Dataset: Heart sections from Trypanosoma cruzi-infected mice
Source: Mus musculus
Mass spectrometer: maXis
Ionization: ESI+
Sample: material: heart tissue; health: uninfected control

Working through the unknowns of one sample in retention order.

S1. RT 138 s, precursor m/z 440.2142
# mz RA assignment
84.081 1.000 C5H10N+
127.086 0.943
86.059 0.693
84.044 0.489 C4H6NO+
86.097 0.463 C5H12N+
116.071 0.430 C5H10NO2+
110.071 0.382 C5H8N3+
155.083 0.357 C7H11N2O2+
129.105 0.331
286.141 0.279
184.076 0.264 C12H10NO+
173.088 0.205
130.047 0.198
87.097 0.165
100.078 0.159
76.021 0.156
152.054 0.150
126.027 0.144
-> [M+H]+ of C19H29N5O7; a weak lead is NCC(=O)N1CCCC1C(=O)N1CC(O)CC1C(=O)NCC(=O)N1CCCC1C(=O)O or something close to it. Estimated probability 0.54.
Ranked candidates for C19H29N5O7 [M+H]+: NCC(=O)N1CCCC1C(=O)N1CC(O)CC1C(=O)NCC(=O)N1CCCC1C(=O)O: 54% | not listed: 46%

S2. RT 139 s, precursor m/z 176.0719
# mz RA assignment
130.065 1.000 C9H8N+ (CH2O2 lost)
158.061 0.488 C10H8NO+ (H2O lost)
91.052 0.177
176.074 0.109
91.129 0.075
119.087 0.075
85.077 0.073
122.053 0.073
161.053 0.068
95.060 0.064
107.074 0.063
83.063 0.057
77.039 0.055 C6H5+ (C4H5NO2 lost)
147.057 0.055
148.111 0.050
81.067 0.048
115.040 0.048
134.059 0.048
-> C10H10NO2+; most likely C10H9NO2 as [M+H]+. No structure assigned. This scan alone may not settle the call. Estimated probability 0.93.

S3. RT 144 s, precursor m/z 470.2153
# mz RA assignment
184.075 1.000
86.097 0.514 C5H12N+
125.000 0.399 C2H6O4P+
84.081 0.199 C5H10N+
420.177 0.188 C18H31NO8P+ (CH6O2 lost)
104.107 0.180 C5H14NO+
98.984 0.110 H4O4P+
84.046 0.109 C4H6NO+
81.035 0.102 C5H5O+
129.102 0.086
87.101 0.056
79.054 0.054 C6H7+
86.061 0.054 C4H8NO+
185.099 0.044
91.055 0.043 C7H7+
88.039 0.041 C3H6NO2+
93.069 0.041 C7H9+
105.112 0.039
-> Tentatively the lipid PC 11:1;O2 (C19H36NO10P, [M+H]+). Estimated probability 0.61.

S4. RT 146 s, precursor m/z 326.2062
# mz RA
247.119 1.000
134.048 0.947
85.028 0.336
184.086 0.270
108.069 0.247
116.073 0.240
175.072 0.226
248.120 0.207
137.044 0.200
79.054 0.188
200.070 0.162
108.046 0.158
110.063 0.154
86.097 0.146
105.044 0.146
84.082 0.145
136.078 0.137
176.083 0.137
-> By mass alone: 86.097 C5H12N+, 84.082 C5H10N+.

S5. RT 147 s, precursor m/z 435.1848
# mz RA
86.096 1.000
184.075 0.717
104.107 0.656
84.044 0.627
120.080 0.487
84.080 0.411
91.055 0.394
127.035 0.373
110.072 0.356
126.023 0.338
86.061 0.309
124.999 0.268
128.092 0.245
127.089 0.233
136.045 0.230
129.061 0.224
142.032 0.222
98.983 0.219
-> By mass alone: 104.107 C5H14NO+, 86.096 C5H12N+, 86.061 C4H8NO+, 84.080 C5H10N+.

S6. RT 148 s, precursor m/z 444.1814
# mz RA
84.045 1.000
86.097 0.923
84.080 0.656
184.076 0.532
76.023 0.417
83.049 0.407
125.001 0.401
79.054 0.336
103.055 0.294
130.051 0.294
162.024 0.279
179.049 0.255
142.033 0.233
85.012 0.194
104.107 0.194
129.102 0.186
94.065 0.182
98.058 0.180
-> By mass alone: 104.107 C5H14NO+, 86.097 C5H12N+, 84.080 C5H10N+, 84.045 C4H6NO+. Tentative formulas, best first: C19H30N3O7S+ (96% of fragment height).

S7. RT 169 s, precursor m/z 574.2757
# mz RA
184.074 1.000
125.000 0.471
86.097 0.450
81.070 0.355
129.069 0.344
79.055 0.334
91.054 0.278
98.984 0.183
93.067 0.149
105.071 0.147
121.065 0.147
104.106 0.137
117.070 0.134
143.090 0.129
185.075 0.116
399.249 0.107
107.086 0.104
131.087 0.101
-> By mass alone: 105.071 C8H9+, 104.106 C5H14NO+, 86.097 C5H12N+, 79.055 C6H7+.

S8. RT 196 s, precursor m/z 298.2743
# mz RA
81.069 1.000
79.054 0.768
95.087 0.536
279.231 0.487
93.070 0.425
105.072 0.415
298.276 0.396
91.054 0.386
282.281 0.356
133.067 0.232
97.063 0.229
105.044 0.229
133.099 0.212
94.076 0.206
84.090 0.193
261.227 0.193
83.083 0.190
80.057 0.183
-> Ion formula C18H36NO2+; adduct and structure open. Some main peaks are unassigned, so the spectrum may be mixed.

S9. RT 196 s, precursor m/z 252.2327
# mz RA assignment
81.070 1.000 C6H9+
95.086 0.431 C7H11+
105.068 0.299 C8H9+
79.056 0.222 C6H7+
105.044 0.205
236.221 0.170
95.049 0.163 C6H7O+
108.085 0.156
120.092 0.139
161.100 0.135
116.062 0.128
213.003 0.128
117.082 0.125
252.232 0.125 C16H30NO+ precursor
190.992 0.122
94.071 0.118
165.127 0.115 C11H17O+ (C5H13N lost)
119.086 0.111 C9H11+
-> Tentative composition C16H30NO+. Estimated probability 0.53.

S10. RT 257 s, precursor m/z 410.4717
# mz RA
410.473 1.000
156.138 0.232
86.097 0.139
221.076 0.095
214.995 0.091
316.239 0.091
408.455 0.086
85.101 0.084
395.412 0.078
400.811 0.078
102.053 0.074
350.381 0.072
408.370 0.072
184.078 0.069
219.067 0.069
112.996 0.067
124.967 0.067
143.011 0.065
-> Tentative composition C28H60N+. This scan alone may not settle the call.

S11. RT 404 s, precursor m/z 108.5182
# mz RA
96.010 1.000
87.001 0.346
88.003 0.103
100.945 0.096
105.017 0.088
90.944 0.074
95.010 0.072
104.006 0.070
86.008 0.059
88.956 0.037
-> Unassigned.
